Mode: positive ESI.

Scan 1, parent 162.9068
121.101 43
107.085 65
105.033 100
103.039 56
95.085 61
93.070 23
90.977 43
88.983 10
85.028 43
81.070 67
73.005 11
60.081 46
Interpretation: No confident match or formula. RT = 8.1 min

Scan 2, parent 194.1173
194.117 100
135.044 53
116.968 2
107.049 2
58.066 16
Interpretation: Mass differences fit C3H9N to 135.044. Tentatively (4-carboxyphenyl)methyl-trimethylazanium, C[N+](C)(C)Cc1ccc(C(=O)O)cc1 (C11H16NO2, [M]+). (p = 0.58). RT = 8.1 min.
Chance of each structure for C11H16NO2 [M]+: (4-carboxyphenyl)methyl-trimethylazanium, C[N+](C)(C)Cc1ccc(C(=O)O)cc1, p=58%; (3-carboxyphenyl)methyl-trimethylazanium, C[N+](C)(C)Cc1cccc(C(=O)O)c1, p=6%; other, p=36%

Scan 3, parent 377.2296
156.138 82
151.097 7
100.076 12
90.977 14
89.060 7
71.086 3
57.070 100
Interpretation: Low-mass fragments fit 156.138 C9H18NO+, 100.076 C5H10NO+, 89.060 C4H9O2+, 57.070 C4H9+. RT = 8.1 min

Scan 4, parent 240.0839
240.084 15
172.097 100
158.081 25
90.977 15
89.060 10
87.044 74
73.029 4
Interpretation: Tentative composition C9H15NNaO5+. This ion alone may not settle the call. (p = 0.88). RT = 8.1 min

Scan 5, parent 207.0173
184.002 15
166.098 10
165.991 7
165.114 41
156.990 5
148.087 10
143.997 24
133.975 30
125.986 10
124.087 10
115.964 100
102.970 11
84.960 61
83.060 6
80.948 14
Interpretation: Likely inorganic or metal-containing ion. A better scan would help confirm this. (p = 0.78). RT = 8.2 min

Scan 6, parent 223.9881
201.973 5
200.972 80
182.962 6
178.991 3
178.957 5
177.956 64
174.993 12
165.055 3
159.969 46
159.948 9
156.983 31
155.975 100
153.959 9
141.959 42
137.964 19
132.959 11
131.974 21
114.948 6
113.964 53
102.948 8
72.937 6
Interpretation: Likely inorganic or metal-containing ion. (p = 0.80). RT = 8.2 min

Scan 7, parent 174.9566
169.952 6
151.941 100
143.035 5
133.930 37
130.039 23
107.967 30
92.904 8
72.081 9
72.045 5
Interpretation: Likely inorganic or metal-containing ion. (p = 0.80). RT = 8.2 min

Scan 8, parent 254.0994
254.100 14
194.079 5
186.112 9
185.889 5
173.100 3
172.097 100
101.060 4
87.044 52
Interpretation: Tentatively 2-[acetyl(2-acetyloxyethyl)amino]ethyl acetate, CC(=O)OCCN(CCOC(C)=O)C(C)=O (C10H17NO5, [M+Na]+). Likely class: Carboxylic acids and derivatives. (p = 0.65). RT = 8.2 min.
Chance of each structure for C10H17NO5 [M+Na]+: 2-[acetyl(2-acetyloxyethyl)amino]ethyl acetate, CC(=O)OCCN(CCOC(C)=O)C(C)=O, p=65%; other, p=35%

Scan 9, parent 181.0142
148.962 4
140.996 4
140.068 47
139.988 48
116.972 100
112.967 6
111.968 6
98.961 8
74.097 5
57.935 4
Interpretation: Likely inorganic or metal-containing ion. (p = 0.80). RT = 8.3 min

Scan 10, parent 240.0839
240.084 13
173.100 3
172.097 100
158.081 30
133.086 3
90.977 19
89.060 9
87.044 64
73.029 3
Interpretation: Tentative composition C9H15NNaO5+. This ion alone may not settle the call. (p = 0.88). RT = 8.3 min

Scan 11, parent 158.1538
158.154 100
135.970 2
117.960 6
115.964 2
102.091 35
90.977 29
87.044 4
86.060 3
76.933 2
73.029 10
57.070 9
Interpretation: Mass differences fit C4H8 to 102.091. Tentative composition C9H20NO+. RT = 8.3 min

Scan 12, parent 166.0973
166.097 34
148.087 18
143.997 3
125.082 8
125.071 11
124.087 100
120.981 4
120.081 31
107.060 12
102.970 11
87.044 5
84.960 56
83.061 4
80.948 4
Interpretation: Mass differences fit H2O to 148.087, C2H2O to 124.087. C8H12N3O+; most likely C8H11N3O as [M+H]+. No structure assigned. (p = 0.75). RT = 8.4 min

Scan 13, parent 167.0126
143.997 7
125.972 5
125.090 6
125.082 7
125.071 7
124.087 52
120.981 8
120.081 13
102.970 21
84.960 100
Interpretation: Probably not a sample metabolite as such: calcium adduct ion, CaC5H7N2O2+. (p = 0.89). RT = 8.4 min

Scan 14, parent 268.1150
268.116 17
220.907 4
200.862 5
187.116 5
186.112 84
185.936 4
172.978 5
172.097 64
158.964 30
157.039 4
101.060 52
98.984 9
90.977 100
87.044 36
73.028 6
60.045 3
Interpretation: Low-mass fragments fit 172.097 C8H14NO3+, 101.060 C5H9O2+, 87.044 C4H7O2+, 73.028 C3H5O2+. RT = 8.4 min

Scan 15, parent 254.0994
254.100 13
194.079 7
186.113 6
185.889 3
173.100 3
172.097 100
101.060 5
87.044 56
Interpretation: Tentatively 2-[acetyl(2-acetyloxyethyl)amino]ethyl acetate, CC(=O)OCCN(CCOC(C)=O)C(C)=O (C10H17NO5, [M+Na]+). Likely class: Carboxylic acids and derivatives. (p = 0.65). RT = 8.4 min.
Chance of each structure for C10H17NO5 [M+Na]+: 2-[acetyl(2-acetyloxyethyl)amino]ethyl acetate, CC(=O)OCCN(CCOC(C)=O)C(C)=O, p=65%; other, p=35%

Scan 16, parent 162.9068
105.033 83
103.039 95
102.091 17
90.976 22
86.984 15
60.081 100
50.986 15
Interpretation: Not annotated. RT = 8.4 min

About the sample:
Source given for the study: food metagenome
MS platform: maXis
Study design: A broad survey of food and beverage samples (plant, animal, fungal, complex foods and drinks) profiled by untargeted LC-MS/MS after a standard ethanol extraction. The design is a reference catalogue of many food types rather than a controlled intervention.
Material: not entered
Method: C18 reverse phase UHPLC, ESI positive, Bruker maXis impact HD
Title: GFOP - Food - Beverage - Data set 1
